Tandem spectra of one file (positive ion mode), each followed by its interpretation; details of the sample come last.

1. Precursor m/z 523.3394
57.0704 , 4
421.2708 , 11 = C26H38NaO3+
449.2681 , 5 = C27H38NaO4+ (C4H10O lost)
467.2773 , 100 = C27H40NaO5+ (C4H8 lost)
468.2811 , 15
Assignment: Tentative composition C31H48NaO5+. This ion alone may not settle the call. Estimated probability 0.78. RT = 358 s

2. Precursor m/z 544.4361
57.0704 , 49 = C4H9+
71.0860 , 3
85.1012 , 2
109.1015 , 7 = C8H13+
149.1328 , 6 = C11H17+
151.1483 , 2
167.1433 , 3
195.1384 , 21 = C12H19O2+
255.1378 , 5 = C17H19O2+
299.2361 , 2
395.2950 , 58
396.2984 , 7
481.3684 , 100 = C32H49O3+ (C2H9NO lost)
482.3721 , 20
492.4058 , 5 = C30H54NO4+ (C4H4 lost)
Assignment: Tentative composition C34H58NO4+. A better scan would help confirm this. Estimated probability 0.66. RT = 360 s

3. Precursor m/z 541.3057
57.0705 , 15 = C4H9+
65.9890 , 2
235.1448 , 3
287.7667 , 3
395.2953 , 12 = C27H39O2+
481.3691 , 12
541.3051 , 100 = C30H47NaO5P+ precursor
Assignment: Tentative composition C30H47NaO5P+. This ion alone may not settle the call. Estimated probability 0.65. RT = 360 s

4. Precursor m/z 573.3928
57.0704 , 100 = C4H9+
95.0855 , 2
109.1017 , 3
139.1118 , 12 = C9H15O+
151.1491 , 2
167.1072 , 15 = C10H15O2+
167.1440 , 2
194.8118 , 2
195.1384 , 5 = C12H19O2+
265.1603 , 3
310.7822 , 2
352.8452 , 2
375.1975 , 3
377.2143 , 3
395.0255 , 2
431.2587 , 13 = C29H35O3+
460.2609 , 3
461.2661 , 2
487.3217 , 33 = C33H43O3+ (C5H10O lost)
488.3278 , 3
Assignment: Tentative composition C38H53O4+. Estimated probability 0.61. RT = 379 s

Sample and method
Source given for the study: environmental samples
Mass spectrometer: Q Exactive
Preparation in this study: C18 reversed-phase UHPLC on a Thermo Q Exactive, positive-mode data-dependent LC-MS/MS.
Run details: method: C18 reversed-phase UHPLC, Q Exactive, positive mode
Study: EMP 500 Metabolomics
